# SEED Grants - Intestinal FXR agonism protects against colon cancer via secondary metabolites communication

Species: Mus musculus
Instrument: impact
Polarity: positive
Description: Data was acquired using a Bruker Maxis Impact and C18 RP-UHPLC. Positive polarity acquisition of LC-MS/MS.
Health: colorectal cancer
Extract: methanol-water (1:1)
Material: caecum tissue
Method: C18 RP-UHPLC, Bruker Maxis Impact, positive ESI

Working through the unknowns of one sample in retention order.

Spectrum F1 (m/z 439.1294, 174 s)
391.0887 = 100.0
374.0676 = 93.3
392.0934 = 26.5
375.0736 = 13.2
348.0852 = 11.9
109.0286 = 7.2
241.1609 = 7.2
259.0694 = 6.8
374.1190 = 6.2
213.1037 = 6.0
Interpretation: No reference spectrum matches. No confident formula. Low-mass fragments fit 109.0286 C6H5O2+.

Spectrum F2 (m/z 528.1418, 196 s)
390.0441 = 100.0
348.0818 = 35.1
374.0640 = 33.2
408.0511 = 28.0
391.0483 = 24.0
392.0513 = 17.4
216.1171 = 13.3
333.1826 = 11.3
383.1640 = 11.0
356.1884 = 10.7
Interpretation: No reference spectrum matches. No confident formula.

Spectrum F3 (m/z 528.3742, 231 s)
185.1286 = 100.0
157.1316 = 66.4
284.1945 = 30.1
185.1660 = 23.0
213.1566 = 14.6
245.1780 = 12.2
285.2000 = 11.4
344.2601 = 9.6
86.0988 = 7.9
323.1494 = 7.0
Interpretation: Best ion formula, uncertain: C26H50N5O6+.
Candidates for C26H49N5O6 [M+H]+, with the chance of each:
0.15 CC(C)CC(N)C(=O)NC(C(=O)NC(C)C(=O)NC(CC(C)C)C(=O)NC(CC(C)C)C(=O)O)C(C)C
0.85 not listed

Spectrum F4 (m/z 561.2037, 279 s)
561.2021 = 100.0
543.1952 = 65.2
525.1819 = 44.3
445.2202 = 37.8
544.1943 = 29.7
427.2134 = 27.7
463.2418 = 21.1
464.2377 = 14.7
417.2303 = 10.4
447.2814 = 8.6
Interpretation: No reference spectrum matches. No confident formula. Neutral losses: 2 H2O to 525.1819.

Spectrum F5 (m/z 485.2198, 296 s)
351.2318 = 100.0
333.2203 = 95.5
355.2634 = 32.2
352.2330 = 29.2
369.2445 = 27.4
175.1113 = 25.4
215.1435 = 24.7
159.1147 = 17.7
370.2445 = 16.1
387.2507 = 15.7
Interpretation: Peaks explained: 387.2507 C24H35O4+, 369.2445 C21H37O3S+, 175.1113 C12H15O+. C24H37O8S+; most likely C24H36O8S as [M+H]+. No structure assigned.

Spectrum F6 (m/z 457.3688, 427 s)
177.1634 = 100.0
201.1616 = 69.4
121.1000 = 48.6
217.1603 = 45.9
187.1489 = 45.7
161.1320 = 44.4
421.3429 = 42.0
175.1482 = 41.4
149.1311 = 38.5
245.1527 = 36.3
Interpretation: Assigned ions: 177.1634 C13H21+, 175.1482 C13H19+, 161.1320 C12H17+, 121.1000 C9H13+. C30H49O3+; most likely C30H48O3 as [M+H]+. No structure assigned.
